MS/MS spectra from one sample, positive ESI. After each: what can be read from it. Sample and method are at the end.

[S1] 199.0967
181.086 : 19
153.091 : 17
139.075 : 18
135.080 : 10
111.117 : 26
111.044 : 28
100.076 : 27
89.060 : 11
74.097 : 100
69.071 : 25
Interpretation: C10H15O4+; most likely C10H14O4 as [M+H]+. No structure assigned. (p = 0.77). RT = 5.6 min.
Fragment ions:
- 69.071 C5H9+
- 89.060 C4H9O2+
- 111.044 C6H7O2+ (loss of C4H8O2)
- 111.117 C8H15+ (loss of C2O4)
- 135.080 C9H11O+ (loss of CH2O2 + H2O)
- 139.075 C8H11O2+ (loss of C2H4O2)
- 153.091 C9H13O2+ (loss of CH2O2)
- 181.086 C10H13O3+ (loss of H2O)

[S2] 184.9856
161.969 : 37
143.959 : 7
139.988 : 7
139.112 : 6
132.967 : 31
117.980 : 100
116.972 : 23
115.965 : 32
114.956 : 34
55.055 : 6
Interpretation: Reads as inorganic or metal-containing ion. (p = 0.80). RT = 4.6 min

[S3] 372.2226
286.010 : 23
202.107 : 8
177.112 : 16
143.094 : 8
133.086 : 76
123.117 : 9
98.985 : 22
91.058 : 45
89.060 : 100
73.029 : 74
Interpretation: C15H34NO9+; most likely C15H30O9 as [M+NH4]+. No structure assigned. (p = 0.78). RT = 5.2 min.
Fragment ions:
- 73.029 C3H5O2+
- 89.060 C4H9O2+
- 123.117 C9H15+
- 133.086 C6H13O3+
- 177.112 C8H17O4+
- 202.107 C9H16NO4+
Possible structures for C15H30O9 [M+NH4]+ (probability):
- O=C(O)CCOCCOCCOCCOCCOCCOCCO, p=25%
- O=COCCOCCOCCOCCOCCOCCOCCO (in silico), p=10%
- not listed, p=65%

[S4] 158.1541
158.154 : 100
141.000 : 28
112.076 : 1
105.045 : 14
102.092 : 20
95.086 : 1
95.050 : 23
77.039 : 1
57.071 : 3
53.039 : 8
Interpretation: C9H20NO+; most likely C9H19NO as [M+H]+. No structure assigned. RT = 5.6 min

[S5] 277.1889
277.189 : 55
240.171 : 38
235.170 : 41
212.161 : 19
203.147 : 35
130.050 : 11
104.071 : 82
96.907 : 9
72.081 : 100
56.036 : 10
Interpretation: Low-mass fragments fit 130.050 C5H8NO3+, 104.071 C4H10NO2+, 72.081 C4H10N+. RT = 4.9 min

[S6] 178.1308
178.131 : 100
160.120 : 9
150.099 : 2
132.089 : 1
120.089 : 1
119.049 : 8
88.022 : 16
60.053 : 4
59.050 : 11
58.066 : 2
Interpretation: Losses from the precursor: H2O to 160.120, C2H4 to 150.099. Low-mass fragments fit 58.066 C3H8N+. RT = 4.7 min

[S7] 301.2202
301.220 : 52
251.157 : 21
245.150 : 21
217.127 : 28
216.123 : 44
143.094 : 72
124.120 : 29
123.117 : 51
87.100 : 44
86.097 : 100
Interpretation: Low-mass fragments fit 123.117 C9H15+, 86.097 C5H12N+. Possible markers: 86.097 (leucine or isoleucine immonium). RT = 5.2 min

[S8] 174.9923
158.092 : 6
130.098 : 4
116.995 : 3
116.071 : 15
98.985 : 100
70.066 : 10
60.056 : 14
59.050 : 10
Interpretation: No annotation. RT = 5.6 min

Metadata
Study organism: Bathymodiolus antarcticus|1684310
MS platform: Q Exactive
Preparation in this study: Gill filament tissue extracts analysed by UPLC-MS/MS on a Q Exactive.
Material: gill filament
Study: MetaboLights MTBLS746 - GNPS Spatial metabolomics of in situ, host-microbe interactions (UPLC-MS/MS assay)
